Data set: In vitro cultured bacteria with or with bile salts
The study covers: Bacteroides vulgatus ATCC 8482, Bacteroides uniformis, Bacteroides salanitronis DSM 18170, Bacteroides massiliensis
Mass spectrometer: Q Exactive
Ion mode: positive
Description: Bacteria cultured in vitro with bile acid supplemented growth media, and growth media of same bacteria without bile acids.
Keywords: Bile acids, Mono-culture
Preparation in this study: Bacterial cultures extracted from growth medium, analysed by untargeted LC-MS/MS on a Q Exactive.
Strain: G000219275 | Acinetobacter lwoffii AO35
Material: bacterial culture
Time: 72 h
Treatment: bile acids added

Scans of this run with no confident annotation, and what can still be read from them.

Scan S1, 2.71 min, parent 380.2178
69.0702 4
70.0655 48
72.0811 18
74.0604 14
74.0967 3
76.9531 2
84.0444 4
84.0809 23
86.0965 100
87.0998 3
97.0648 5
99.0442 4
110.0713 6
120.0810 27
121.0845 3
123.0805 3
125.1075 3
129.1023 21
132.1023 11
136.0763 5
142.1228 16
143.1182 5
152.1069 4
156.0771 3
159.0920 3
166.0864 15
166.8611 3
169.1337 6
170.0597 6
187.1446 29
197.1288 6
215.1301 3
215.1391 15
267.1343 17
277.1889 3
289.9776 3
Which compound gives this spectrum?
[M+H]+ of C19H29N3O5; a weak lead is Thr-Ile-Phe, CCC(C)C(NC(=O)C(N)C(C)O)C(=O)NC(Cc1ccccc1)C(=O)O or something close to it.
Structure candidates for C19H29N3O5 [M+H]+, most likely first: Ile-Thr-Phe, CCC(C)C(N)C(=O)NC(C(=O)NC(Cc1ccccc1)C(=O)O)C(C)O, p=30%; Leu-Thr-Phe, CC(C)CC(N)C(=O)NC(C(=O)NC(Cc1ccccc1)C(=O)O)C(C)O, p=8%; Thr-Ile-Phe, CCC(C)C(NC(=O)C(N)C(C)O)C(=O)NC(Cc1ccccc1)C(=O)O, p=3%; not listed, p=59%

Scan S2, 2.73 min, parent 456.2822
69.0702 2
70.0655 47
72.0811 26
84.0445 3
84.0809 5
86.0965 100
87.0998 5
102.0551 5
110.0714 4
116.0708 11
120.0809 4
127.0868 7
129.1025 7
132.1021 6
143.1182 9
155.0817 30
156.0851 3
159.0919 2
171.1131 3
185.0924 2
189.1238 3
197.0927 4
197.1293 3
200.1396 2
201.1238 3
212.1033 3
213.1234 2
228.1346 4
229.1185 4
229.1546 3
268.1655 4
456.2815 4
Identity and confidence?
C21H38N5O6+; most likely C21H37N5O6 as [M+H]+. No structure assigned.

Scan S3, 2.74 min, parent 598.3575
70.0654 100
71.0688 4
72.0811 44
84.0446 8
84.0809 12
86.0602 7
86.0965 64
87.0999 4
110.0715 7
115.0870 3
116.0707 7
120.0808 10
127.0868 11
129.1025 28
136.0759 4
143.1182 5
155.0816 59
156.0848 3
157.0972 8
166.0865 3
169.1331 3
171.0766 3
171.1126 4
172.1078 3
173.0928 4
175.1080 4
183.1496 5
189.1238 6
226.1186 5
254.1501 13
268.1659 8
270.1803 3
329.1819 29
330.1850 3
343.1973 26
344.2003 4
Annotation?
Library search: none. No formula scored well. Low-mass fragments fit 155.0816 C7H11N2O2+, 129.1025 C6H13N2O+, 86.0965 C5H12N+, 72.0811 C4H10N+, 70.0654 C4H8N+.

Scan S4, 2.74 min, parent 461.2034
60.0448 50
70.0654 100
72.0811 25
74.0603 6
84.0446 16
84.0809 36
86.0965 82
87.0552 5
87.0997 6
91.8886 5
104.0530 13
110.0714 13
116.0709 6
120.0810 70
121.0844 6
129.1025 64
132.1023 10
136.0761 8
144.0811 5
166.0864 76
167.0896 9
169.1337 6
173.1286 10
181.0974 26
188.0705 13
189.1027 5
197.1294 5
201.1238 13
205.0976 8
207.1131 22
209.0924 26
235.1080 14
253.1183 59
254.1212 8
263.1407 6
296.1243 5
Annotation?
C22H29N4O7+; most likely C22H28N4O7 as [M+H]+. No structure assigned.

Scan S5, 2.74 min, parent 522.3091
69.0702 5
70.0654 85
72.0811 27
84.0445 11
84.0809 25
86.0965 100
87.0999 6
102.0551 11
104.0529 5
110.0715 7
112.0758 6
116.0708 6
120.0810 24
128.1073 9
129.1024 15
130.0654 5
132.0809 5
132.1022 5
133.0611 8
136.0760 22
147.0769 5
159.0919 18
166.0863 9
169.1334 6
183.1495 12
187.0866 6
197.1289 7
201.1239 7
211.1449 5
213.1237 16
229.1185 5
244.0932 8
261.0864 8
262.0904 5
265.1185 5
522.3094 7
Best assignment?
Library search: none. No formula scored well. Low-mass fragments fit 120.0810 C8H10N+, 86.0965 C5H12N+, 84.0809 C5H10N+, 72.0811 C4H10N+, 70.0654 C4H8N+.

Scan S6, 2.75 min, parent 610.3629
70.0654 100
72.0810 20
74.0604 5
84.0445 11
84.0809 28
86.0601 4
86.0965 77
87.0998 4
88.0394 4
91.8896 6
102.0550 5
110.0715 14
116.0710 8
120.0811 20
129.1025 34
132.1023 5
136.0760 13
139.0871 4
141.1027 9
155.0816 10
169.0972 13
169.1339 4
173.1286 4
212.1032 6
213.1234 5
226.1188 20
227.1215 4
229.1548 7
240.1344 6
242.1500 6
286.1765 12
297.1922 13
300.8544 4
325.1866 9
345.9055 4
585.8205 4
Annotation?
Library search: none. No formula scored well. Low-mass fragments fit 129.1025 C6H13N2O+, 86.0965 C5H12N+, 84.0809 C5H10N+, 72.0810 C4H10N+, 70.0654 C4H8N+.

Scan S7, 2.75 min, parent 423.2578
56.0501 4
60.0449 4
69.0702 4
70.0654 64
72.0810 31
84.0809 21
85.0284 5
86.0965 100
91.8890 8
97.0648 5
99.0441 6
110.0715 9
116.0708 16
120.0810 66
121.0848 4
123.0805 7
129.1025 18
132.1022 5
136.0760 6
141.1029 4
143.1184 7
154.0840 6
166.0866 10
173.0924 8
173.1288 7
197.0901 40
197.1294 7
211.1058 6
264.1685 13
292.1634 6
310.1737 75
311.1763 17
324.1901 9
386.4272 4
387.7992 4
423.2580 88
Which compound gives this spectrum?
Best ion formula, uncertain: C19H36N4NaO5+.

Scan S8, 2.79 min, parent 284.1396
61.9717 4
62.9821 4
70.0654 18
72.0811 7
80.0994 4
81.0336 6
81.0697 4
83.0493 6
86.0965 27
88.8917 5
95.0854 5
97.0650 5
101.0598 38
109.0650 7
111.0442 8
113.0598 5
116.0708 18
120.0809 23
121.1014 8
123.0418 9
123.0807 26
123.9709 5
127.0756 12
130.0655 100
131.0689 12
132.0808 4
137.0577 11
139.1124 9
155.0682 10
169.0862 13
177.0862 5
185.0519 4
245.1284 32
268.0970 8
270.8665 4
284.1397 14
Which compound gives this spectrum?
C16H18N3O2+; most likely C16H17N3O2 as [M+H]+. No structure assigned.
Structure candidates for C16H17N3O2 [M+H]+, most likely first: cyclo(L-Trp-L-Pro), O=C1NC(Cc2c[nH]c3ccccc23)C(=O)N2CCCC12, p=26%; not listed, p=74%

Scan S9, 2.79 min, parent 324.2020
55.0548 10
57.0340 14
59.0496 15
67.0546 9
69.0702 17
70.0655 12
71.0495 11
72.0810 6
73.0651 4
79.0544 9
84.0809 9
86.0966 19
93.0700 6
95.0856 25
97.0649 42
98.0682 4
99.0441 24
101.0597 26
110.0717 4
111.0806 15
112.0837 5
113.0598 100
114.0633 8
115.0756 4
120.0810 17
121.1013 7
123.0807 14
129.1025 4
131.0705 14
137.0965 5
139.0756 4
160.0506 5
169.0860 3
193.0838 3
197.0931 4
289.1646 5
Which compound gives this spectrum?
C14H30NO7+; most likely C14H26O7 as [M+NH4]+. No structure assigned.

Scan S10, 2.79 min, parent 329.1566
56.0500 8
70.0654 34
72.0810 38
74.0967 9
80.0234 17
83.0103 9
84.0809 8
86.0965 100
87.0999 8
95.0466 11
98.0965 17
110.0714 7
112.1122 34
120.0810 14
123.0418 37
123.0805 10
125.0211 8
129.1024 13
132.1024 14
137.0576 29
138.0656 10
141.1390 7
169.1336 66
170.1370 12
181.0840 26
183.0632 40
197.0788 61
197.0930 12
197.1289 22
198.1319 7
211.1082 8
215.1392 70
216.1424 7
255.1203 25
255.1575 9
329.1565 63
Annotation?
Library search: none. Candidate ion formulas, none certain: C12H21N6O5+ 0.26. Low-mass fragments fit 169.1336 C9H17N2O+, 112.1122 C7H14N+, 86.0965 C5H12N+, 72.0810 C4H10N+, 70.0654 C4H8N+.

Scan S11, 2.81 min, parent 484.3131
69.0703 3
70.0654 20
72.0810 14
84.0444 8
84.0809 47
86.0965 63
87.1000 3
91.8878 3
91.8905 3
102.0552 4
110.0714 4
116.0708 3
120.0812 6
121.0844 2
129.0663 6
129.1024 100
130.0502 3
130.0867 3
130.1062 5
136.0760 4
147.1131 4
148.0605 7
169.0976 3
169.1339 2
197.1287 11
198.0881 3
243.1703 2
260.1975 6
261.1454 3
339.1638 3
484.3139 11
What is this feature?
C23H42N5O6+; most likely C23H41N5O6 as [M+H]+. No structure assigned.

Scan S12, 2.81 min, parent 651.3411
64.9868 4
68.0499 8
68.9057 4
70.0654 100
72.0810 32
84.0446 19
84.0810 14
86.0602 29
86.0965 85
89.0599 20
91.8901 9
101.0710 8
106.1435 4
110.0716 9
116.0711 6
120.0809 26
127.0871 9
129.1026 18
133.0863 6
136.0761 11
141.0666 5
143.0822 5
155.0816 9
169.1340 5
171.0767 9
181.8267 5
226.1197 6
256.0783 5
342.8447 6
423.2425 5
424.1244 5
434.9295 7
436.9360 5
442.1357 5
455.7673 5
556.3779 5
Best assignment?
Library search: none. No formula scored well. Low-mass fragments fit 120.0809 C8H10N+, 86.0965 C5H12N+, 86.0602 C4H8NO+, 72.0810 C4H10N+, 70.0654 C4H8N+.

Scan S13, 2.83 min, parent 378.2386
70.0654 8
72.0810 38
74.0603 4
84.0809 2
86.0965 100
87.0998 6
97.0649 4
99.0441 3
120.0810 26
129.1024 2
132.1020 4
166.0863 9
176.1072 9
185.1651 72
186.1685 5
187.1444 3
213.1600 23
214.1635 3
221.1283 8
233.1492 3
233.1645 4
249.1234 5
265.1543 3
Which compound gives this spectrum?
[M+H]+ of C20H31N3O4; a weak lead is Val-Ile-Phe, CCC(C)C(NC(=O)C(N)C(C)C)C(=O)NC(Cc1ccccc1)C(=O)O or something close to it. Likely class: Polypeptides.
Structure candidates for C20H31N3O4 [M+H]+, most likely first: Val-Leu-Phe, CC(C)CC(NC(=O)C(N)C(C)C)C(=O)NC(Cc1ccccc1)C(=O)O, p=19%; Val-Ile-Phe, CCC(C)C(NC(=O)C(N)C(C)C)C(=O)NC(Cc1ccccc1)C(=O)O, p=8%; not listed, p=73%

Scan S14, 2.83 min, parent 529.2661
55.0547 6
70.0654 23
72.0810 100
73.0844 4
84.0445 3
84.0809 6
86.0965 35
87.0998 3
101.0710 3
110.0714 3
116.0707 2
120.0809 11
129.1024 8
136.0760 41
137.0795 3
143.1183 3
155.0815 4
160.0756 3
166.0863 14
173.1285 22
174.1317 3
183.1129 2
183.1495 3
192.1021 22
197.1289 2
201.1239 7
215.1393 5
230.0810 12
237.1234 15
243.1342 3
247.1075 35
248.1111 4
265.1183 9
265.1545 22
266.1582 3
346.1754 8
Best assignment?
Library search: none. Candidate ion formulas, none certain: C27H37N4O7+ 0.15. Low-mass fragments fit 173.1285 C8H17N2O2+, 136.0760 C8H10NO+, 86.0965 C5H12N+, 72.0810 C4H10N+, 70.0654 C4H8N+.

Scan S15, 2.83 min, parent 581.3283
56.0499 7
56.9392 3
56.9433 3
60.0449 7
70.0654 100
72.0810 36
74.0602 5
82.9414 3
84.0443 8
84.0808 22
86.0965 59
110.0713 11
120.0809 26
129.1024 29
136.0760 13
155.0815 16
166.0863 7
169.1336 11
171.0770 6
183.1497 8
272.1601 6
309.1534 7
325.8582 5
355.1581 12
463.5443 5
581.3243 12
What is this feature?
C25H46N6NaO8+; most likely C25H46N6O8 as [M+Na]+. No structure assigned. Another ion of the same compound would help confirm this.

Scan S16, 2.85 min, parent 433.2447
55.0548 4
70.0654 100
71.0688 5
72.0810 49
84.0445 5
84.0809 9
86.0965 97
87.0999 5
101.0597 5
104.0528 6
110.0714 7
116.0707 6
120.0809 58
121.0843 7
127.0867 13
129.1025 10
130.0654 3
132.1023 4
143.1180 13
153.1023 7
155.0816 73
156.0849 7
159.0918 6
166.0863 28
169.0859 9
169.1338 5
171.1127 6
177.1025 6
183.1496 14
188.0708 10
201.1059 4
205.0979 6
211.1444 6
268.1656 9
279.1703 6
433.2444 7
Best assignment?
Best ion formula, uncertain: C22H33N4O5+.
